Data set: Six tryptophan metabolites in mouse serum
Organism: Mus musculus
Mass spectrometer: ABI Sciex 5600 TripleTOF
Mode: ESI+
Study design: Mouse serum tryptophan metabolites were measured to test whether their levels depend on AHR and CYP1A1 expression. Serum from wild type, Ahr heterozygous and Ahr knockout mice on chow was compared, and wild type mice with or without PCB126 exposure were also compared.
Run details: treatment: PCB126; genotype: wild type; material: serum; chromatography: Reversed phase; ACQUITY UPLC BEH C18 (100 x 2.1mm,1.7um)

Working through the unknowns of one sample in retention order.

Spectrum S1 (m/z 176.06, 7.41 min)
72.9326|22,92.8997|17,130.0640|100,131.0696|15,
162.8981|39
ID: Likely inorganic or metal-containing ion. A better scan would help confirm this. (p = 0.78)

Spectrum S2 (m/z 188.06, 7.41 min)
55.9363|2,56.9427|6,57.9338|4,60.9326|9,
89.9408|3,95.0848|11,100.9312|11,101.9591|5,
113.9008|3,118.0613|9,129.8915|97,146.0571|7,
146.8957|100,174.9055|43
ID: Likely inorganic or metal-containing ion. (p = 0.80)

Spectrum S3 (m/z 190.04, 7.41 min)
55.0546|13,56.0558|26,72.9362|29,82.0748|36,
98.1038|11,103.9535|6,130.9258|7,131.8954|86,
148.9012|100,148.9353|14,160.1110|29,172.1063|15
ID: Likely inorganic or metal-containing ion. (p = 0.80)

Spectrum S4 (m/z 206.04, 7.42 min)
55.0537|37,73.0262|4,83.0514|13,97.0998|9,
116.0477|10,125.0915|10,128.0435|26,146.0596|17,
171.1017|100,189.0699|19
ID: Likely inorganic or metal-containing ion. A better scan would help confirm this. (p = 0.78)

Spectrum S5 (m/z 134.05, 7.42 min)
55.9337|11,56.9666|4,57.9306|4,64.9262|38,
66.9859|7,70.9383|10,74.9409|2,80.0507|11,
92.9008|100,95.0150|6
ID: Likely inorganic or metal-containing ion. (p = 0.80)

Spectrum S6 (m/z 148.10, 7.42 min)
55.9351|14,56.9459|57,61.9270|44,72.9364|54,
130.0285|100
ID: Likely inorganic or metal-containing ion. A better scan would help confirm this. (p = 0.78)

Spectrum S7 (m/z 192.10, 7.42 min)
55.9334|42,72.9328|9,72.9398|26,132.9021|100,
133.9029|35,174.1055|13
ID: Likely inorganic or metal-containing ion. (p = 0.80)

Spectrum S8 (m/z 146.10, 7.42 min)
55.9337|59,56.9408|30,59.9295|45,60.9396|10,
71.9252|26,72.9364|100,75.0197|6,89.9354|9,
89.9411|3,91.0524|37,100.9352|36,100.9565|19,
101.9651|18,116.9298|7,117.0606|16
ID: Likely inorganic or metal-containing ion. (p = 0.80)

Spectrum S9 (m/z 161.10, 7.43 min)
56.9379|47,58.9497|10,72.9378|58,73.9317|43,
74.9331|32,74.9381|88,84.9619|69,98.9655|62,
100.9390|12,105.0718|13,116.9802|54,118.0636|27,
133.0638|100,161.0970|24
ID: Likely inorganic or metal-containing ion. A better scan would help confirm this. (p = 0.78)

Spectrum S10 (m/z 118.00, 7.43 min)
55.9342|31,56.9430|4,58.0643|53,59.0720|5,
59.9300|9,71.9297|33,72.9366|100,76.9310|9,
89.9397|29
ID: Likely inorganic or metal-containing ion. (p = 0.80)

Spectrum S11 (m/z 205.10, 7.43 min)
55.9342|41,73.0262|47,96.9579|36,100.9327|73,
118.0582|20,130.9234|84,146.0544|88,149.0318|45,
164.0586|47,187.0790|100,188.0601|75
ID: Likely inorganic or metal-containing ion. A better scan would help confirm this. (p = 0.78)

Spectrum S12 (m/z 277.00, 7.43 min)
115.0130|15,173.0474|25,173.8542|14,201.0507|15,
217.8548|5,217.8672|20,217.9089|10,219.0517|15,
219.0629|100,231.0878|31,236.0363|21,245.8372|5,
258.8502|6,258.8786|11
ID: Likely inorganic or metal-containing ion. A better scan would help confirm this. (p = 0.78)

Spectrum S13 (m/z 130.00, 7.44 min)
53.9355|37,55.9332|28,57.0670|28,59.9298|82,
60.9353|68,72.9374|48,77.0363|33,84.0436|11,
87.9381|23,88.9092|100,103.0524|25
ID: Likely inorganic or metal-containing ion. (p = 0.80)

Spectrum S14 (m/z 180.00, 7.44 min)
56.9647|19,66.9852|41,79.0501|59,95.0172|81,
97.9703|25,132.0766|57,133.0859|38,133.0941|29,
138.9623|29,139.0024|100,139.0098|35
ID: Likely inorganic or metal-containing ion. A better scan would help confirm this. (p = 0.78)

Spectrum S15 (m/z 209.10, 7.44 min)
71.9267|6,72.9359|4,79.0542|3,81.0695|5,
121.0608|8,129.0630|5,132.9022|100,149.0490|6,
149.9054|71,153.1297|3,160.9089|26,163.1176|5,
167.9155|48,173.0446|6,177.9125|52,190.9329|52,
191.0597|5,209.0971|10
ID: Likely inorganic or metal-containing ion. (p = 0.80)

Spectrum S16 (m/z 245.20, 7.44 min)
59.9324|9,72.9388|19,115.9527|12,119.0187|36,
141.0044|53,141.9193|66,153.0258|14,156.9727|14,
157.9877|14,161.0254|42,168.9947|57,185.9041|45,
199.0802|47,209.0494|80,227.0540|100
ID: Likely inorganic or metal-containing ion. A better scan would help confirm this. (p = 0.78)

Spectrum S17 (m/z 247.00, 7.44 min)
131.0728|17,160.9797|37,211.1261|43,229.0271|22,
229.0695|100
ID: Likely inorganic or metal-containing ion. A better scan would help confirm this. (p = 0.78)

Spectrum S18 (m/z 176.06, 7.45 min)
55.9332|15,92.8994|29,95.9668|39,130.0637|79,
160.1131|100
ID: Likely inorganic or metal-containing ion. A better scan would help confirm this. (p = 0.78)

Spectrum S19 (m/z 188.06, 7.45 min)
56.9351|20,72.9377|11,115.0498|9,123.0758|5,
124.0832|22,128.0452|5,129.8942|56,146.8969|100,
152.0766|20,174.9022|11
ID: Likely inorganic or metal-containing ion. (p = 0.80)

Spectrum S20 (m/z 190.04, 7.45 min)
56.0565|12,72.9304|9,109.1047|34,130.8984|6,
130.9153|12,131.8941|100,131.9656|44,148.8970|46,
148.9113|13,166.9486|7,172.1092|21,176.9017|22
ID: Likely inorganic or metal-containing ion. A better scan would help confirm this. (p = 0.78)

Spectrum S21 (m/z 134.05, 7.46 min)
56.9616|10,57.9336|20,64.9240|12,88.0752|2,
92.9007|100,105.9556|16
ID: Likely inorganic or metal-containing ion. (p = 0.80)

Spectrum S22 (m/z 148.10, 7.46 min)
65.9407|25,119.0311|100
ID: Likely inorganic or metal-containing ion. A better scan would help confirm this. (p = 0.75)

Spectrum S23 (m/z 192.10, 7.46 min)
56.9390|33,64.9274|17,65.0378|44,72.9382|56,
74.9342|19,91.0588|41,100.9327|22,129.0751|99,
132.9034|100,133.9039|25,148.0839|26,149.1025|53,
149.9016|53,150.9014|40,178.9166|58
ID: Likely inorganic or metal-containing ion. A better scan would help confirm this. (p = 0.78)

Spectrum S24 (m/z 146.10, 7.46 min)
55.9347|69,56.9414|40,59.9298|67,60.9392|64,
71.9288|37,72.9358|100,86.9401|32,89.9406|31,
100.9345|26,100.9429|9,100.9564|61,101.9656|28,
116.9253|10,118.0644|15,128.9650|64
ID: Likely inorganic or metal-containing ion. (p = 0.80)

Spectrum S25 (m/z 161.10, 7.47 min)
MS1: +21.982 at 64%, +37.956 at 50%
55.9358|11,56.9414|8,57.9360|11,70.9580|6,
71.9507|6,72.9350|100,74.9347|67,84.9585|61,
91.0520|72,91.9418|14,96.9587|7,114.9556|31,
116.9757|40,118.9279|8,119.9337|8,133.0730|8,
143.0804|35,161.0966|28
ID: Likely inorganic or metal-containing ion. A better scan would help confirm this. (p = 0.78)
